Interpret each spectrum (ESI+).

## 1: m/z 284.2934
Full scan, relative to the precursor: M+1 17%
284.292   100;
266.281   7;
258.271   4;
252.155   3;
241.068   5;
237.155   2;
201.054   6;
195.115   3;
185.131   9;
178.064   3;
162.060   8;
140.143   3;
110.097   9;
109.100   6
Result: Ion formula probably C18H38NO+. A better scan would help confirm this. tR 632 s. Collision energy 20.

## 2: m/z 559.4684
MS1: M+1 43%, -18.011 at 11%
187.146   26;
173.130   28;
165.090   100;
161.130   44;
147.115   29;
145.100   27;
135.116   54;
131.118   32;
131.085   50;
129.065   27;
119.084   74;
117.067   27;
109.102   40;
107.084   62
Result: Small ions: 165.090 C10H13O2+, 147.115 C11H15+, 145.100 C11H13+, 131.085 C10H11+, 129.065 C5H9N2O2+, 119.084 C9H11+. tR 632 s. Collision energy 42.

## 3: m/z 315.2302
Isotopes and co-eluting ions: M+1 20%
315.228   10 "C21H31O2+ precursor";
297.219   9 "C21H29O+ (loss of H2O)";
121.101   5 "C9H13+";
110.066   6;
109.065   100 "C7H9O+";
107.084   5 "C8H11+"
Result: Tentatively progesterone, CC(=O)C1CCC2C3CCC4=CC(=O)CCC4(C)C3CCC12C (C21H30O2, [M+H]+). tR 637 s. Collision energy 23.
Possible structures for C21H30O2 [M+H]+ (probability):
- progesterone, CC(=O)C1CCC2C3CCC4=CC(=O)CCC4(C)C3CCC12C, p=0.57
- C=C1CCC(O)CC1=CC=C1CCCC2(C)C(C(C)=O)CCC12, p=0.08
- CC(=O)C1CCC2C1CCC1(C)C2CCC2=CC(=O)CCC21C, p=0.07
- CC(C)C12CCC3C(CCC4=CC(=O)CCC43C)C1CCC2=O, p=0.04
- none of these, p=0.24

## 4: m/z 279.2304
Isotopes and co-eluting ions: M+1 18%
279.230   10 "C18H31O2+ precursor";
159.115   14;
149.023   100;
145.100   11 "C11H13+";
137.132   14 "C10H17+";
135.116   30 "C10H15+";
133.101   11 "C10H13+";
131.083   15;
123.117   18 "C9H15+";
123.079   11 "C8H11O+";
122.030   12;
119.085   16 "C9H11+";
109.100   88 "C8H13+";
107.084   38
Result: The ion is C18H31O2+. A better scan would help confirm this. tR 638 s. Collision energy 20.

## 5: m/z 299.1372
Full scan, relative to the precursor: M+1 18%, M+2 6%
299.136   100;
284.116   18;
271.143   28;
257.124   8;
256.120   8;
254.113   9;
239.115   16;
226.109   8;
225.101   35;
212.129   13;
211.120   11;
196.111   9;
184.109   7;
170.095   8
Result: Ion C17H19N2O3+, likely [M+H]+ of C17H18N2O3; structure open. tR 638 s. Collision energy 21.

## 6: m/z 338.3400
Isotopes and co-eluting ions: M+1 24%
338.339   56 "C22H44NO+ precursor";
321.311   25;
139.109   52;
137.130   64;
135.115   33 "C10H15+";
128.106   38 "C7H14NO+";
125.098   49;
123.117   26;
121.101   36 "C9H13+";
114.091   63 "C6H12NO+";
111.117   100 "C8H15+";
109.101   84 "C8H13+";
107.084   44 "C8H11+";
100.075   98 "C5H10NO+"
Result: Ion C22H44NO+, likely [M+H]+ of C22H43NO; structure open. A better scan would help confirm this. tR 641 s. Collision energy 24.6.

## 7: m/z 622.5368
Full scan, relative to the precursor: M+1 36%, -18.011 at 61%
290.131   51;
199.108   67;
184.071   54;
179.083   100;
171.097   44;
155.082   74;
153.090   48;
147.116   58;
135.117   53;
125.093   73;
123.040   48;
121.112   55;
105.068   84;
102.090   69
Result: Small ions: 153.090 C9H13O2+, 147.116 C11H15+, 102.090 C5H12NO+. tR 641 s. Collision energy 47.

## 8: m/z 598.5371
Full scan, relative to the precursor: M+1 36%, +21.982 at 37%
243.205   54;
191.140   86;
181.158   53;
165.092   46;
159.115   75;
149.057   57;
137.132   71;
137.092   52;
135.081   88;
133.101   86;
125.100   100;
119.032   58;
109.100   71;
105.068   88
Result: Small ions: 109.100 C8H13+. tR 641 s. Collision energy 45.

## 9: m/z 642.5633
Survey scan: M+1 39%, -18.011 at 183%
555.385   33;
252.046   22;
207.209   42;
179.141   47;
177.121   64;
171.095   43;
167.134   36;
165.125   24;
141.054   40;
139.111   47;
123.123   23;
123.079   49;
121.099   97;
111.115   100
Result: Ion formula probably C38H76NO6+. A better scan would help confirm this. tR 641 s. Collision energy 49.

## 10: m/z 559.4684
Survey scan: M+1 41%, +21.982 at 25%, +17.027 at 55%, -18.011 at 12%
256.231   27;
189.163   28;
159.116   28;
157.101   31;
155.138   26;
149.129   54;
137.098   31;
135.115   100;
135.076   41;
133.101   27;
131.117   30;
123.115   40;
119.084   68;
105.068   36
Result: Ion formula probably C36H63O4+. Much of the strong signal is not assigned to this ion. tR 641 s. Collision energy 42.

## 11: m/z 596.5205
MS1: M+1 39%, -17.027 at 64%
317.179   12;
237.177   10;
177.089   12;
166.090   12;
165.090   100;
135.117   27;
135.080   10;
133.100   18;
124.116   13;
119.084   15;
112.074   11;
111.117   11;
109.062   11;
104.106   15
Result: Small ions: 133.100 C10H13+. tR 641 s. Collision energy 45.

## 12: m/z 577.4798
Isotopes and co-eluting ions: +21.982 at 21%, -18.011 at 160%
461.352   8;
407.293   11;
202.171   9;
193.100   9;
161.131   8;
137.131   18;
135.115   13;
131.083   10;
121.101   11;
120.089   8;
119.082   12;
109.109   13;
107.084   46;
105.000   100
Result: Small ions: 161.131 C12H17+, 137.131 C10H17+. tR 645 s. Collision energy 44.

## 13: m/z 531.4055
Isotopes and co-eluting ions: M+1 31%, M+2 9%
529.316   5;
219.178   9;
209.143   4;
208.143   4;
159.010   4 "C6H7O3S+";
119.086   5;
111.116   14 "C8H15+";
106.001   5;
105.000   100 "C3H5O2S+"
Result: Ion C30H59O5S+, likely [M+H]+ of C30H58O5S; structure open. A better scan would help confirm this. tR 647 s. Collision energy 40.
Possible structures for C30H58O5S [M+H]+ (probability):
- Didodecyl 3,3'-sulphinylbispropionate, CCCCCCCCCCCCOC(=O)CC[S+]([O-])CCC(=O)OCCCCCCCCCCCC, p=0.29
- CCCCCCCCCCCCOC(=O)CCSCC(O)C(=O)OCCCCCCCCCCCC, p=0.03
- none of these, p=0.68

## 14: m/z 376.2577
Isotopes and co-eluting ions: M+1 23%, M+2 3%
376.256   100 "C21H34N3O3+ precursor";
374.377   4;
358.245   5 "C21H32N3O2+ (loss of H2O)";
303.186   4;
302.185   29 "C19H26O3+•";
293.184   23 "C16H25N2O3+ (loss of C5H9N)";
292.201   31 "C18H28O3+•";
275.173   7 "C16H23N2O2+";
261.886   4;
218.125   9;
209.127   29 "C11H17N2O2+";
191.115   5;
109.064   4 "C7H9O+";
105.034   4
Result: Ion C21H34N3O3+, likely [M+H]+ of C21H33N3O3; structure open. Likely class: Benzene and substituted derivatives. tR 647 s. Collision energy 28.
Possible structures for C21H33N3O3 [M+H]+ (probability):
- CC(C)(C)C(=O)Nc1cc(NC(=O)C(C)(C)C)cc(NC(=O)C(C)(C)C)c1, p=0.62
- none of these, p=0.38

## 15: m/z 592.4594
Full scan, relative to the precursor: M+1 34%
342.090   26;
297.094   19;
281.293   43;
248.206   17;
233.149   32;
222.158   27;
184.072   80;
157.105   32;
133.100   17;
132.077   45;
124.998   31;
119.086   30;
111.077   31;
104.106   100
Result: Small ions: 133.100 C10H13+, 104.106 C5H14NO+. Often a marker: 104.106 (choline); isomers are possible. tR 647 s. Collision energy 45.

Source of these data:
Organism: Homo sapiens
Acquired on: Agilent 6550 QTOF
Material: follicular fluid
Method: RPLC positive mode
Sample: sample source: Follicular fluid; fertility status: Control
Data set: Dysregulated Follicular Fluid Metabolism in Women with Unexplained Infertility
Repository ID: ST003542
